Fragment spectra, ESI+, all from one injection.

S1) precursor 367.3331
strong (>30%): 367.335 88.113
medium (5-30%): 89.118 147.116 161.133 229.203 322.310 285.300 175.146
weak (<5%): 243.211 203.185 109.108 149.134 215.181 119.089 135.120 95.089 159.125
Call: By mass alone: 161.133 C12H17+, 88.113 C5H14N+. RT 5.3 min.

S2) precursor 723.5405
strong (>30%): 723.539 [precursor]
medium (5-30%): 664.466 [C36H68NNaO6P+ (loss of C3H9N)] 540.474
Call: A weak lead: SM 34:2;O2, C39H77N2O6P, [M+Na]+. Estimated probability 0.55. RT 5.3 min.

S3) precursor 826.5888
strong (>30%): 826.593 [precursor] 808.582 [C46H83NO8P+ (loss of H2O)]
medium (5-30%): 184.072 [C5H15NO4P+]
weak (<5%): 773.496 791.521 327.293 773.524 643.505 809.516 768.574 337.274 [C21H37O3+] 809.545 767.499
Call: A weak lead: PC 38:4;O, C46H84NO9P, [M+H]+. A better scan would help confirm this. Estimated probability 0.52. RT 5.4 min.

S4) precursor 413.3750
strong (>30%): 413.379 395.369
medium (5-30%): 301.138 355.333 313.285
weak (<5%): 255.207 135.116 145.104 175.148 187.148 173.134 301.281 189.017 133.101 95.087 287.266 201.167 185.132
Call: Ion formula C29H49O+; adduct and structure open. A better scan would help confirm this. RT 5.4 min.

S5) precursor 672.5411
strong (>30%): 654.529 [C38H72NO7+ (loss of H2O)] 672.538 [precursor] 492.475 [C32H62NO2+]
medium (5-30%): 236.236 [C16H30N+] 264.268 [C18H34N+] 474.463 [C32H60NO+] 510.490 [C32H64NO3+]
Call: Likely the lipid HexCer 32:1;O2 (C38H73NO8, [M+H]+). Estimated probability 0.78. RT 5.5 min.

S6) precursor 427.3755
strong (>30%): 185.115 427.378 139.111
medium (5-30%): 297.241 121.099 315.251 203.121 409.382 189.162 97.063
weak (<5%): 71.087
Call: Best ion formula, uncertain: C26H51O4+. A better scan would help confirm this. RT 5.6 min.

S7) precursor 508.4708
strong (>30%): 490.460 [C32H60NO2+ (loss of H2O)] 262.252 [C18H32N+]
medium (5-30%): 508.472 [precursor] 280.259 472.442 236.235 [C16H30N+]
weak (<5%): 491.392
Call: A weak lead: Cer 32:2;O2, C32H61NO3, [M+H]+. Estimated probability 0.67. RT 5.7 min.

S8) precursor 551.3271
strong (>30%): 439.202 [C26H32O4P+] 551.325 [precursor] 495.259
medium (5-30%): 383.140 [C22H24O4P+] 495.280 327.093
Call: Ion C34H48O4P+, likely [M+H]+ of C34H47O4P; structure open. Likely class: Organic phosphoric acids and derivatives. A better scan would help confirm this. Estimated probability 0.83. RT 5.7 min.
Possible structures for C34H47O4P [M+H]+ (probability): bis(2,4-ditert-butylphenyl) phenyl phosphate, CC(C)(C)c1ccc(OP(=O)(Oc2ccccc2)Oc2ccc(C(C)(C)C)cc2C(C)(C)C)c(C(C)(C)C)c1 0.44 | something else 0.56

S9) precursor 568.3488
strong (>30%): 551.328 [C34H48O4P+ (loss of NH3)] 439.205 [C26H32O4P+] 495.264 [C30H40O4P+ (loss of C4H11N)]
medium (5-30%): 383.137 327.083
Call: Ion C34H51NO4P+, likely [M+NH4]+ of C34H47O4P; structure open. Estimated probability 0.90. RT 5.7 min.
Possible structures for C34H47O4P [M+NH4]+ (probability): bis(2,4-ditert-butylphenyl) phenyl phosphate, CC(C)(C)c1ccc(OP(=O)(Oc2ccccc2)Oc2ccc(C(C)(C)C)cc2C(C)(C)C)c(C(C)(C)C)c1 0.22 | CC(C)(C)c1ccc(OP(=O)(Oc2ccc(C(C)(C)C)cc2)Oc2ccc(C(C)(C)C)cc2C(C)(C)C)cc1 (in silico) 0.12 | something else 0.66

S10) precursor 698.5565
strong (>30%): 680.544 [C40H74NO7+ (loss of H2O)] 698.553 [precursor] 518.490 [C34H64NO2+] 262.253 [C18H32N+]
medium (5-30%): 500.483 [C34H62NO+] 536.493
weak (<5%): 264.267 [C18H34N+] 280.262 [C18H34NO+]
Call: A weak lead: HexCer 34:2;O2, C40H75NO8, [M+H]+. Estimated probability 0.52. RT 5.7 min.

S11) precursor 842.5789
strong (>30%): 842.580 [precursor]
medium (5-30%): 339.289 [C21H39O3+] 825.564 389.304 [C25H41O3+] 789.529 [C50H69N4O4+ (loss of 2 H2O + NH3)] 365.303 [C23H41O3+]
weak (<5%): 807.544 [C50H71N4O5+ (loss of H2O + NH3)] 363.288 [C23H39O3+] 626.515 59.063 184.074 340.293 824.591 341.299 387.288 [C25H39O3+] 388.292 [C18H38N5O4+] 653.539 839.869
Call: Best ion formula, uncertain: C50H76N5O6+. Another ion of the same compound would help confirm this. Estimated probability 0.81. RT 5.7 min.

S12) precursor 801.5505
strong (>30%): 801.554 [precursor] 219.175 [C15H23O+]
medium (5-30%): 784.525 [C48H70N3O6+ (loss of NH3)]
Call: [M+NH4]+ of C48H69N3O6; best candidate, uncertain: Irganox 3114, CC(C)(C)c1cc(Cn2c(=O)n(Cc3cc(C(C)(C)C)c(O)c(C(C)(C)C)c3)c(=O)n(Cc3cc(C(C)(C)C)c(O)c(C(C)(C)C)c3)c2=O)cc(C(C)(C)C)c1O. Likely class: Benzene and substituted derivatives. Estimated probability 0.65. RT 5.7 min.
Possible structures for C48H69N3O6 [M+NH4]+ (probability): Irganox 3114, CC(C)(C)c1cc(Cn2c(=O)n(Cc3cc(C(C)(C)C)c(O)c(C(C)(C)C)c3)c(=O)n(Cc3cc(C(C)(C)C)c(O)c(C(C)(C)C)c3)c2=O)cc(C(C)(C)C)c1O 0.65 | something else 0.35

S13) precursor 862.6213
strong (>30%): 862.621 [precursor] 844.609 [C46H86NO12+ (loss of H2O)] 520.506 [C34H66NO2+]
medium (5-30%): 264.267 [C18H34N+] 677.544 502.492
weak (<5%): 538.531 538.510 804.535 745.550 [C41H77O11+]
Call: A weak lead: Hex2Cer 34:1;O2, C46H87NO13, [M+H]+. Estimated probability 0.65. RT 5.9 min.

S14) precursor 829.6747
strong (>30%): 829.677 [precursor]
medium (5-30%): 184.073 [C5H15NO4P+] 811.605
weak (<5%): 771.571 756.550 770.478 646.495
Call: Best ion formula, uncertain: C47H94N2O7P+. A better scan would help confirm this. Estimated probability 0.70. RT 6.0 min.

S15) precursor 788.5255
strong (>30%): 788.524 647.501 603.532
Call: Ion formula C45H75NO8P+; adduct and structure open. RT 6.0 min.

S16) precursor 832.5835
strong (>30%): 832.581 [precursor]
medium (5-30%): 732.548 184.073 [C5H15NO4P+]
Call: Ion C48H83NO8P+, likely [M+H]+ of C48H82NO8P; structure open. Likely class: Glycerophospholipids. Estimated probability 0.81. RT 6.0 min.

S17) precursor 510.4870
strong (>30%): 492.477 [C32H62NO2+ (loss of H2O)] 236.238 [C16H30N+]
medium (5-30%): 510.486 [precursor] 264.266 474.467 [C32H60NO+ (loss of 2 H2O)] 254.250 224.233
Call: A weak lead: Cer 32:1;O2, C32H63NO3, [M+H]+. Estimated probability 0.65. RT 6.2 min.

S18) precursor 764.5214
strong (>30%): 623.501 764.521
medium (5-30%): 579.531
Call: Ion formula C43H75NO8P+; adduct and structure open. RT 6.3 min.

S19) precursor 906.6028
strong (>30%): 629.549 [C41H73O4+]
medium (5-30%): 889.577 [C47H86O13P+ (loss of NH3)] 906.602 [precursor]
weak (<5%): 341.305 [C21H41O3+]
Call: A weak lead: PI 38:3, C47H85O13P, [M+NH4]+. Estimated probability 0.50. RT 6.4 min.

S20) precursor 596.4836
strong (>30%): 596.488 [precursor] 579.457 [C35H63O6+ (loss of NH3)] 309.172
medium (5-30%): 561.448 [C35H61O5+ (loss of H2O + NH3)] 225.111 [C12H17O4+] 207.102 [C12H15O3+] 421.330 [C26H45O4+] 463.376 [C29H51O4+] 561.479 165.093 291.154 477.408 [C34H53O+] 533.455 [C34H61O4+ (loss of CH5NO2)]
weak (<5%): 179.107 [C11H15O2+] 327.181 [C17H27O6+] 209.160 169.052 211.097 [C11H15O4+]
Call: Best ion formula, uncertain: C35H66NO6+. Estimated probability 0.66. RT 6.4 min.

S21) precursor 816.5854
strong (>30%): 675.531
medium (5-30%): 631.556 758.567
weak (<5%): 630.554 [C37H77NO4P+] 184.072 [C5H15NO4P+]
Call: Best ion formula, uncertain: C48H83NO7P+. Likely class: Glycerophospholipids. A better scan would help confirm this. Estimated probability 0.89. RT 6.5 min.

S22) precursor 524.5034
strong (>30%): 506.493 [C33H64NO2+ (loss of H2O)] 250.253 [C17H32N+]
medium (5-30%): 524.503 [precursor] 488.481 [C33H62NO+ (loss of 2 H2O)] 268.264 [C17H34NO+] 238.253 [C16H32N+]
weak (<5%): 264.266
Call: A weak lead: Cer 33:1;O2, C33H65NO3, [M+H]+. Estimated probability 0.52. RT 6.5 min.

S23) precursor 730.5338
strong (>30%): 589.518 [C38H69O4+] 730.540 [precursor]
Call: Best ion formula, uncertain: C40H77NO8P+. Likely class: Glycerophospholipids. Estimated probability 0.88. RT 6.6 min.

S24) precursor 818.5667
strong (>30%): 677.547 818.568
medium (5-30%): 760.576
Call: Ion formula C47H81NO8P+; adduct and structure open. RT 6.9 min.

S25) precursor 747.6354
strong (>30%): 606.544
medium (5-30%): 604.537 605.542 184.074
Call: Ranked ion formulas (unconfirmed): C42H88N2O6P+ (score 0.31, explains 100%). RT 6.9 min.

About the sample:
Sample origin: Homo sapiens
Sample: genotype: scrambled control; treatment: BSA-oleic acid; medium: delipidated serum DMEM; time: 24 hours; strain: HuH-7_Lok; method: positive mode QTOF; dose: 200 uM; material: cells
Dataset: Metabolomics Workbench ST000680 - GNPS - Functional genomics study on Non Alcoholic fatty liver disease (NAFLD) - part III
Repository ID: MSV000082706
